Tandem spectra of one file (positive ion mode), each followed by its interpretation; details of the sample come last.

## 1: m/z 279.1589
95.086/27 (C7H11+), 109.101/30 (C8H13+), 116.968/18, 121.101/26 (C9H13+), 123.080/17 (C8H11O+), 123.117/20 (C9H15+), 135.117/13 (C10H15+), 137.096/29 (C9H13O+), 139.112/15 (C9H15O+), 149.023/100 (C8H5O3+), 149.133/14 (C11H17+), 151.112/13 (C10H15O+), 261.169/15, 261.220/31
Assignment: Ion C16H23O4+, likely [M+H]+ of C16H22O4; structure open. Likely class: Benzene and substituted derivatives. (p = 0.84). RT 83.3 min.
Structure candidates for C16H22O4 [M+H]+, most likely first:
Dibutyl phthalate, CCCCOC(=O)c1ccccc1C(=O)OCCCC 12%
something else 88%

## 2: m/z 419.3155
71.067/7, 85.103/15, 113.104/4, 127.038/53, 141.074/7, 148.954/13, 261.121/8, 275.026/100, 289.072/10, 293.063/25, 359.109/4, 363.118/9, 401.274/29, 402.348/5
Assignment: Composition C26H43O4+; not identified further. This scan alone may not settle the call. Much of the strong signal is not assigned to this ion. RT 81.6 min.

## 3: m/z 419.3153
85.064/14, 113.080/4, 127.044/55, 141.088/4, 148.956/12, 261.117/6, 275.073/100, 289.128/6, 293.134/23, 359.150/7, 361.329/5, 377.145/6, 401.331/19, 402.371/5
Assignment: Ion formula probably C26H43O4+. This scan alone may not settle the call. Much of the strong signal is not assigned to this ion. RT 83.6 min.

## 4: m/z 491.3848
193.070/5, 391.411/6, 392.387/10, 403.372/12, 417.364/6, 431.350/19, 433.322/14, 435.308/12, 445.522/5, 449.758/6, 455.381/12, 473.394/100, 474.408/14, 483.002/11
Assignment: Ion formula probably C29H51N2O4+. This scan alone may not settle the call. Much of the strong signal is not assigned to this ion. RT 82.2 min.

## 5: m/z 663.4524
312.923/2, 327.078/1, 383.140/12 (C22H24O4P+), 439.203/50 (C26H32O4P+), 495.266/100 (C30H40O4P+), 551.328/13 (C34H48O4P+)
Assignment: [M+H]+ of C42H63O4P; probably Tris(2,4-di-tert-butylphenyl)phosphate, CC(C)(C)c1ccc(OP(=O)(Oc2ccc(C(C)(C)C)cc2C(C)(C)C)Oc2ccc(C(C)(C)C)cc2C(C)(C)C)c(C(C)(C)C)c1 or a near isomer. Likely class: Organic phosphoric acids and derivatives. (p = 0.83). RT 83.5 min.
Structure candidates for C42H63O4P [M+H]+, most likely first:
Tris(2,4-di-tert-butylphenyl)phosphate, CC(C)(C)c1ccc(OP(=O)(Oc2ccc(C(C)(C)C)cc2C(C)(C)C)Oc2ccc(C(C)(C)C)cc2C(C)(C)C)c(C(C)(C)C)c1 43%
tris(3,5-ditert-butylphenyl) phosphate, CC(C)(C)c1cc(OP(=O)(Oc2cc(C(C)(C)C)cc(C(C)(C)C)c2)Oc2cc(C(C)(C)C)cc(C(C)(C)C)c2)cc(C(C)(C)C)c1 3%
something else 54%

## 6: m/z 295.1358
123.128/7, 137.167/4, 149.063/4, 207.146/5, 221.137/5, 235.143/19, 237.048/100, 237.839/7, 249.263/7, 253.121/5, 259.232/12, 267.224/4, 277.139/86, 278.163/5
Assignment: Reads as siloxane background ion. This scan alone may not settle the call. (p = 0.93). RT 83.1 min.

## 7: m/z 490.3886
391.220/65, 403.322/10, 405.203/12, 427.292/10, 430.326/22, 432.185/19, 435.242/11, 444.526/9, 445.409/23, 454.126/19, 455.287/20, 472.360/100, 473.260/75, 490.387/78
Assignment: Ion formula probably C30H52NO4+. Much of the strong signal is not assigned to this ion. RT 83.4 min.

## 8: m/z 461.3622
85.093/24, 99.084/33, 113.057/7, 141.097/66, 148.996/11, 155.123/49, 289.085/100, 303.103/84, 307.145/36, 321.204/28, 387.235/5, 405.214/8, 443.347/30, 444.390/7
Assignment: Composition C29H49O4+; not identified further. This scan alone may not settle the call. Much of the strong signal is not assigned to this ion. RT 83.0 min.

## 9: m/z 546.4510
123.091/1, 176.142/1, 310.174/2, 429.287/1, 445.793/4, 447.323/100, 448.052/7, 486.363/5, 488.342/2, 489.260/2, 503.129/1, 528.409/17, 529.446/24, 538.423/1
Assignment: Ion formula probably C34H60NO4+. This scan alone may not settle the call. Much of the strong signal is not assigned to this ion. RT 83.5 min.

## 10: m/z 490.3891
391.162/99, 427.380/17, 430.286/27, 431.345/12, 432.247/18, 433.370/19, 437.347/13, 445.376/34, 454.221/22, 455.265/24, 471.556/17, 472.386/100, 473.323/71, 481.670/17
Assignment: Ion formula probably C30H52NO4+. RT 82.3 min.

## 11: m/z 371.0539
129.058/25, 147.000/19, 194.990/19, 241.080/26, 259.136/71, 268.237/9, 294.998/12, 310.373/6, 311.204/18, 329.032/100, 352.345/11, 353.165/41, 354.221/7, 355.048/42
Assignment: Reads as metal adduct ion. This scan alone may not settle the call. (p = 0.76). RT 83.2 min.

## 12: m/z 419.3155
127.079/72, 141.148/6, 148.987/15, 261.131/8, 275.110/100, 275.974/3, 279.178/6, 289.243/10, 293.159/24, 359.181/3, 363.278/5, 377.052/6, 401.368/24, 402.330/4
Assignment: Ion formula probably C26H43O4+. This scan alone may not settle the call. Much of the strong signal is not assigned to this ion. RT 82.6 min.

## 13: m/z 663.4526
312.923/2, 327.078/1, 383.141/11 (C22H24O4P+), 439.203/48 (C26H32O4P+), 495.266/100 (C30H40O4P+), 551.328/13 (C34H48O4P+)
Assignment: [M+H]+ of C42H63O4P; probably Tris(2,4-di-tert-butylphenyl)phosphate, CC(C)(C)c1ccc(OP(=O)(Oc2ccc(C(C)(C)C)cc2C(C)(C)C)Oc2ccc(C(C)(C)C)cc2C(C)(C)C)c(C(C)(C)C)c1 or a near isomer. Likely class: Organic phosphoric acids and derivatives. (p = 0.83). RT 82.5 min.
Structure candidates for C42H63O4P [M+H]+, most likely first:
Tris(2,4-di-tert-butylphenyl)phosphate, CC(C)(C)c1ccc(OP(=O)(Oc2ccc(C(C)(C)C)cc2C(C)(C)C)Oc2ccc(C(C)(C)C)cc2C(C)(C)C)c(C(C)(C)C)c1 43%
tris(3,5-ditert-butylphenyl) phosphate, CC(C)(C)c1cc(OP(=O)(Oc2cc(C(C)(C)C)cc(C(C)(C)C)c2)Oc2cc(C(C)(C)C)cc(C(C)(C)C)c2)cc(C(C)(C)C)c1 3%
something else 54%

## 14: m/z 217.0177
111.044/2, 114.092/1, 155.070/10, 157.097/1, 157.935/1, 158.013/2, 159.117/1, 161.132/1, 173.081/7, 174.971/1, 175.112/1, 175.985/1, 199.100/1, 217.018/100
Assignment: Mass differences fit C3H6 to 174.971. By mass alone: 111.044 C6H7O2+. RT 82.7 min.

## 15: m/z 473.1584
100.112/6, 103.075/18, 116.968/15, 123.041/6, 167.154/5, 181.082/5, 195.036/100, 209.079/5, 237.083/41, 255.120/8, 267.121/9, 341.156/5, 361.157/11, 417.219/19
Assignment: By mass alone: 167.154 C10H19N2+, 103.075 C5H11O2+, 100.112 C6H14N+. RT 83.5 min.

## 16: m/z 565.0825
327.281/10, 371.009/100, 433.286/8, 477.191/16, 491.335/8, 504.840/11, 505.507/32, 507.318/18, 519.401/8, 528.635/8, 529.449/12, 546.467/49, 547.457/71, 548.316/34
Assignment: [M+H]+ of C16H26N2O16P2; a weak lead is dTDP-D-glucose, Cc1cn(C2CC(O)C(COP(=O)(O)OP(=O)(O)OC3OC(CO)C(O)C(O)C3O)O2)c(=O)[nH]c1=O or something close to it. RT 81.8 min.

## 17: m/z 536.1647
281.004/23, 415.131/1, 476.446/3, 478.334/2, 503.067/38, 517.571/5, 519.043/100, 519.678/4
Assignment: Reads as siloxane background ion. This scan alone may not settle the call. (p = 0.93). RT 83.3 min.

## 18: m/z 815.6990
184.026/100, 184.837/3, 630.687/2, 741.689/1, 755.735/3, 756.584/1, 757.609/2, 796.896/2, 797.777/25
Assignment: Ion formula probably C47H96N2O6P+. This scan alone may not settle the call. RT 83.5 min.

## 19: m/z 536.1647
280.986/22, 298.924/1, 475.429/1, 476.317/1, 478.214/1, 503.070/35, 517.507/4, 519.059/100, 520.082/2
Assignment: Reads as siloxane background ion. This scan alone may not settle the call. (p = 0.93). RT 82.3 min.

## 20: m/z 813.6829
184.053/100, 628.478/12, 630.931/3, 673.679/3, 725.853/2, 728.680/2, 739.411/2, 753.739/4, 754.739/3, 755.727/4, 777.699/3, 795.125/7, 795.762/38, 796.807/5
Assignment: Ion C47H94N2O6P+, likely [M+H]+ of C47H93N2O6P; structure open. This scan alone may not settle the call. (p = 0.77). RT 82.1 min.

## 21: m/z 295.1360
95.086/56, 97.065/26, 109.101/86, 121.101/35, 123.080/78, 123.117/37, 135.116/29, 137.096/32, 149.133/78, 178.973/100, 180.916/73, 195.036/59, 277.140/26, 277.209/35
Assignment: Reads as siloxane background ion. This scan alone may not settle the call. (p = 0.93). RT 82.1 min.

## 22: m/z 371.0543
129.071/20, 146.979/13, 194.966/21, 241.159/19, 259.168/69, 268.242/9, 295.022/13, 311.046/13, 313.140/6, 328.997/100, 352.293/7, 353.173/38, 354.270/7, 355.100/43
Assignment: Reads as metal adduct ion. This scan alone may not settle the call. (p = 0.75). RT 82.1 min.

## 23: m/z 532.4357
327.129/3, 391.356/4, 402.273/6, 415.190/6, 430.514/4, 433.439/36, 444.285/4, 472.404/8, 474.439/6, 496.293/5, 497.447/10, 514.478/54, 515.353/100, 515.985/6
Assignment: Ion formula probably C33H58NO4+. This scan alone may not settle the call. RT 81.9 min.

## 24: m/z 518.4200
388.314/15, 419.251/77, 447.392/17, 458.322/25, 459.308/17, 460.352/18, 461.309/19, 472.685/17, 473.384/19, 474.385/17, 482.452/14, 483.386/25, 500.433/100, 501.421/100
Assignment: Ion formula probably C32H56NO4+. RT 81.9 min.

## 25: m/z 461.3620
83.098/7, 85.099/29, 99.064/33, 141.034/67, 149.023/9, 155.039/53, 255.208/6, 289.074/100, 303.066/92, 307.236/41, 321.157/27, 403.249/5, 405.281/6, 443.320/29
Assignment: Composition C29H49O4+; not identified further. This scan alone may not settle the call. Much of the strong signal is not assigned to this ion. RT 82.0 min.

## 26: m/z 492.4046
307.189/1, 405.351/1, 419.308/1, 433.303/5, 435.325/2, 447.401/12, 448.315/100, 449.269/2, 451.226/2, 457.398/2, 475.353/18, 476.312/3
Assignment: Ion formula probably C30H54NO4+. This scan alone may not settle the call. Much of the strong signal is not assigned to this ion. RT 82.0 min.

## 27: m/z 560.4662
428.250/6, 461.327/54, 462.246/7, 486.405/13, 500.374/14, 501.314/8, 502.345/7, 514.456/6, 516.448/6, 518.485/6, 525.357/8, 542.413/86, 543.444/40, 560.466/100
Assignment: Ion formula probably C35H62NO4+. This scan alone may not settle the call. RT 83.7 min.

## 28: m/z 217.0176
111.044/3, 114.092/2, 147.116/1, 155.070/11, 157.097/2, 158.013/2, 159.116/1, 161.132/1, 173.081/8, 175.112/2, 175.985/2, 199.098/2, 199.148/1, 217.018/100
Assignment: By mass alone: 111.044 C6H7O2+. RT 81.7 min.

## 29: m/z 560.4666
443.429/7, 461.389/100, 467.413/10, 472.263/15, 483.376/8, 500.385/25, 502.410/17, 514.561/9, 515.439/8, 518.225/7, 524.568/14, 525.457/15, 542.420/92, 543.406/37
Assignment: Composition C35H62NO4+; not identified further. This scan alone may not settle the call. RT 81.7 min.

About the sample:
Species: Mus musculus
MS platform: LTQ Orbitrap Velos Pro
Time: 1 days
Method: lipidomics LC-MS/MS positive mode, LTQ Orbitrap Velos Pro
Material: lung
Data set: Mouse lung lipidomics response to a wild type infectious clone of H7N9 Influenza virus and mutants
Tags: omics, lipidomics, H7N9
